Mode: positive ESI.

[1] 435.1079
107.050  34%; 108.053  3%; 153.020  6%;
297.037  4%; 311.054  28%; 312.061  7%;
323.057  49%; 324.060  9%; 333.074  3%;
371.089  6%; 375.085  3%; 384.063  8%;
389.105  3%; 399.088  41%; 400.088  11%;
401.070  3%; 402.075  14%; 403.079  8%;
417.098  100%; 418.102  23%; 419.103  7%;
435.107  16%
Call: Neutral losses: H2O to 417.098, 2 H2O to 399.088. Low-mass fragments fit 107.050 C7H7O+. No formula scored well. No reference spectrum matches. RT = 4.0 min

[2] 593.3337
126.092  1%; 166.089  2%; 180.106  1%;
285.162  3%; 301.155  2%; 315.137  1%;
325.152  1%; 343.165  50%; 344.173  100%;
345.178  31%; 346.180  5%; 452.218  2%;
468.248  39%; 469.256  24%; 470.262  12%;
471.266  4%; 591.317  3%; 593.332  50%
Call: C33H45N4O6+; most likely C33H44N4O6 as [M+H]+. No structure assigned. RT = 4.1 min.
Possible structures for C33H44N4O6 [M+H]+ (probability): 12% CCC1=C(C)C(=O)NC1CC1=NC(=Cc2[nH]c(CC3NC(=O)C(CC)C3C)c(C)c2CCC(=O)O)C(CCC(=O)O)=C1C (in silico) | 4% CCC=C(C)C(Cc1[nH]c(C=C2N=C(CC3NC(=O)C(C)=C3CC)C(C)=C2CCC(=O)O)c(CCC(=O)O)c1C)NC=O | 84% none of these
Annotated peaks: m/z 343.165 C19H23N2O4+ | m/z 344.173 C19H24N2O4+• | m/z 468.248 C26H34N3O5+ (loss of C7H11NO) | m/z 469.256 C26H35N3O5+• | m/z 593.332 C33H45N4O6+ (precursor)

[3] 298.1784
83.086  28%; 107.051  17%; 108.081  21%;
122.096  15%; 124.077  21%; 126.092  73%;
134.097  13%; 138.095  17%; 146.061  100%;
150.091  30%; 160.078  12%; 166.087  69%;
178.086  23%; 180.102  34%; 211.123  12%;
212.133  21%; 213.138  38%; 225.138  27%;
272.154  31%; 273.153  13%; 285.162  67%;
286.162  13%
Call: Low-mass fragments fit 166.087 C9H12NO2+, 134.097 C9H12N+, 126.092 C7H12NO+, 108.081 C7H10N+, 83.086 C6H11+. No formula scored well. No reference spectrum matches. RT = 4.1 min

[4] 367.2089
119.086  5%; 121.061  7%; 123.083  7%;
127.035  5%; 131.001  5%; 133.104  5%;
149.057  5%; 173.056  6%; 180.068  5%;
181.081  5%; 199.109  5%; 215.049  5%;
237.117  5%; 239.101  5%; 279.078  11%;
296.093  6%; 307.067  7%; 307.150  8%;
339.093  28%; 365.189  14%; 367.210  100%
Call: Tentative composition C18H32NaO6+. A better scan would help confirm this. RT = 4.2 min

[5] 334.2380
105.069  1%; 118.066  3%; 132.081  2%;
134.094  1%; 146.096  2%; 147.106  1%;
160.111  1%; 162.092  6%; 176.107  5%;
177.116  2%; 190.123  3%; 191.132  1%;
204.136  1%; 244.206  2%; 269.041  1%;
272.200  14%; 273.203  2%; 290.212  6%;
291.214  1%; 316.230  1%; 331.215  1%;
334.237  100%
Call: C20H32NO3+; most likely C20H31NO3 as [M+H]+. No structure assigned. RT = 4.2 min.
Annotated peaks: m/z 105.069 C8H9+ | m/z 118.066 C8H8N+ | m/z 132.081 C9H10N+ | m/z 146.096 C10H12N+ (loss of C10H20O3) | m/z 162.092 C10H12NO+ (loss of C10H20O2) | m/z 176.107 C11H14NO+ (loss of C9H18O2) | m/z 177.116 C11H15NO+• | m/z 190.123 C12H16NO+ (loss of C8H16O2) | m/z 244.206 C17H26N+ (loss of C3H6O3) | m/z 290.212 C18H28NO2+ (loss of C2H4O) | m/z 334.237 C20H32NO3+ (precursor)

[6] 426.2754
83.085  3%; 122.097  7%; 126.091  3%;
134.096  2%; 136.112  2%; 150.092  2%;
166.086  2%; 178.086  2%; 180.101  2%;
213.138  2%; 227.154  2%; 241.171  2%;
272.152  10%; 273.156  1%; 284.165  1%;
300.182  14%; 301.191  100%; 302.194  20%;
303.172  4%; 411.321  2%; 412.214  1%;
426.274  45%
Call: Tentative composition C25H36N3O3+. RT = 4.3 min.
Annotated peaks: m/z 122.097 C8H12N+ | m/z 272.152 C16H20N2O2+• | m/z 300.182 C18H24N2O2+• | m/z 301.191 C18H25N2O2+ (loss of C7H11NO) | m/z 426.274 C25H36N3O3+ (precursor)

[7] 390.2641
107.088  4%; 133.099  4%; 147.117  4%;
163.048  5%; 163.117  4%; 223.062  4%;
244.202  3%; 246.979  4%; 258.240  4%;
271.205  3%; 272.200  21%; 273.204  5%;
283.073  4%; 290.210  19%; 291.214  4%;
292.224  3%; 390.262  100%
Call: Tentative composition C23H36NO4+. RT = 4.4 min

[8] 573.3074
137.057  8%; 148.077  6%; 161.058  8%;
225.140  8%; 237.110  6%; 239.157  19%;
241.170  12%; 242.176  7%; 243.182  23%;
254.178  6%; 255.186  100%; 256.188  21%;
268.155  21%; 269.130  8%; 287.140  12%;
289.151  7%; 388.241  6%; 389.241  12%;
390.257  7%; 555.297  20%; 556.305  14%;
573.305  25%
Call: Neutral losses: H2O to 555.297. Candidate ion formulas, none certain: C28H46N4NaO5S+ (100% of fragment height). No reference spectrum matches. RT = 4.5 min

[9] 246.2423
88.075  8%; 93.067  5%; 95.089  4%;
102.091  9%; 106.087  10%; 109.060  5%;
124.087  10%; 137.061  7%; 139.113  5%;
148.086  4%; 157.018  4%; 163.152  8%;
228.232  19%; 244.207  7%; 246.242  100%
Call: The ion is C14H32NO2+. RT = 4.5 min

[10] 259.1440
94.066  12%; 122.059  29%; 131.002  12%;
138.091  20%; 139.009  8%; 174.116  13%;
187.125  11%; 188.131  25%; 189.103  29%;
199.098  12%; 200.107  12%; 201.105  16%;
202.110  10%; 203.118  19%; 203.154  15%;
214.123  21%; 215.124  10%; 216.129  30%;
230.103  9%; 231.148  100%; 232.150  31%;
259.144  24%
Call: Tentative composition C15H19N2O2+. RT = 4.5 min

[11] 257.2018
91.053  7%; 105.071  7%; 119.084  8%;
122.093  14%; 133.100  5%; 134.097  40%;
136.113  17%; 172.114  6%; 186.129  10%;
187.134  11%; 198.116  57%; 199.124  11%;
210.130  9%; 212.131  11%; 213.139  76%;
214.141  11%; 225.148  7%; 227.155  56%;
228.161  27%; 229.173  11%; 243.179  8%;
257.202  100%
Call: Tentatively CCC1=C(C)C(=Cc2[nH]c(C)c(CC)c2C)N=C1C or a related isomer (C17H24N2, [M+H]+). RT = 5.0 min.
Possible structures for C17H24N2 [M+H]+ (probability): 31% CCC1=C(C)C(=Cc2[nH]c(C)c(CC)c2C)N=C1C | 14% CCC1=C(C)C(C)=NC1=Cc1[nH]c(C)c(CC)c1C | 6% CCC1=C(CC)C(=Cc2[nH]cc(CC)c2CC)N=C1 | 4% CCC1=C(C)C(C)=NC1=Cc1[nH]c(C)c(C)c1CC | 45% none of these
Annotated peaks: m/z 134.097 C9H12N+ (loss of C8H13N) | m/z 199.124 C13H15N2+ (loss of C4H10) | m/z 213.139 C14H17N2+ (loss of C3H8) | m/z 227.155 C15H19N2+ (loss of C2H6) | m/z 228.161 C15H20N2+• | m/z 257.202 C17H25N2+ (precursor)

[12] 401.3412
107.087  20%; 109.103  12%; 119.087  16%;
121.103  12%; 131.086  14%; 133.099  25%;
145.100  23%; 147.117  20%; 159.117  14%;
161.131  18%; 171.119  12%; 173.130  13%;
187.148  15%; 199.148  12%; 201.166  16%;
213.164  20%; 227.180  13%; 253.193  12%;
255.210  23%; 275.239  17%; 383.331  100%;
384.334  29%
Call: C27H45O2+; most likely C27H44O2 as [M+H]+. No structure assigned. RT = 5.3 min

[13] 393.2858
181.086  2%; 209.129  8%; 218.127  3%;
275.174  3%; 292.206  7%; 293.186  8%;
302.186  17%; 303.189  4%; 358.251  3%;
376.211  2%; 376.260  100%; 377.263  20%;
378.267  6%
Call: Tentatively CC(C)(C)C(=O)Nc1cc(NC(=O)C(C)(C)C)cc(NC(=O)C(C)(C)C)c1 (C21H33N3O3, [M+NH4]+). Class: Benzene and substituted derivatives. RT = 5.4 min.
Possible structures for C21H33N3O3 [M+NH4]+ (probability): 67% CC(C)(C)C(=O)Nc1cc(NC(=O)C(C)(C)C)cc(NC(=O)C(C)(C)C)c1 | 5% N-[3,5-bis(2-methylbutanoylamino)phenyl]-2-methylbutanamide, CCC(C)C(=O)Nc1cc(NC(=O)C(C)CC)cc(NC(=O)C(C)CC)c1 | 28% none of these
Annotated peaks: m/z 209.129 C11H17N2O2+ (loss of C10H20N2O) | m/z 293.186 C16H25N2O3+ (loss of C5H12N2) | m/z 376.260 C21H34N3O3+ (loss of NH3)

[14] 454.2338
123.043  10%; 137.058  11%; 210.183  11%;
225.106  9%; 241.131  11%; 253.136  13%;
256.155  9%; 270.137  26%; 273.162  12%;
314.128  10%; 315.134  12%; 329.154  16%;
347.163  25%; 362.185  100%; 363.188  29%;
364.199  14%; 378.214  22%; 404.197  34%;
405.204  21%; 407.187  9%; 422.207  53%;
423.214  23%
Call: Tentative composition C25H32N3O5+. RT = 5.4 min.
Annotated peaks: m/z 137.058 C6H7N3O+• | m/z 241.131 C12H19NO4+• | m/z 256.155 C13H22NO4+ (loss of C12H10N2O) | m/z 270.137 C16H18N2O2+• | m/z 314.128 C17H18N2O4+• | m/z 315.134 C17H19N2O4+ (loss of C8H13NO) | m/z 329.154 C23H21O2+ (loss of C2H11N3O3) | m/z 347.163 C21H21N3O2+• | m/z 362.185 C19H26N2O5+• | m/z 364.199 C19H28N2O5+• | m/z 404.197 C24H26N3O3+ (loss of CH6O2) | m/z 405.204 C24H27N3O3+• | m/z 422.207 C24H28N3O4+ (loss of CH4O) | m/z 423.214 C24H29N3O4+•

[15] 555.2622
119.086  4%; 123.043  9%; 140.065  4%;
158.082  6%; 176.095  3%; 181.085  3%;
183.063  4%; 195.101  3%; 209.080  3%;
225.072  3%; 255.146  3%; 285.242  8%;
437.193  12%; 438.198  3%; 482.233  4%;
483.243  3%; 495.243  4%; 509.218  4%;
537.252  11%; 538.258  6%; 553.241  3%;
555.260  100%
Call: Neutral losses: H2O to 537.252, C2H4O2 to 495.243. Low-mass fragments fit 158.082 C7H12NO3+, 119.086 C9H11+. No formula scored well. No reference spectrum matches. RT = 5.5 min

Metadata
Species: Ceratotherium simum simum
MS platform: maXis
Preparation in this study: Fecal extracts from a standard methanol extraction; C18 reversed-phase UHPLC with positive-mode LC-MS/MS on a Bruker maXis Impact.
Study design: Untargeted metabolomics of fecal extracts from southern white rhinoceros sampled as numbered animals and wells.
Run details: method: C18 RP-UHPLC, positive mode, Bruker maXis Impact; extract: methanol; material: feces
Project: SD Zoo - TheWilds - Maxis
Tags: Rhino, fecal
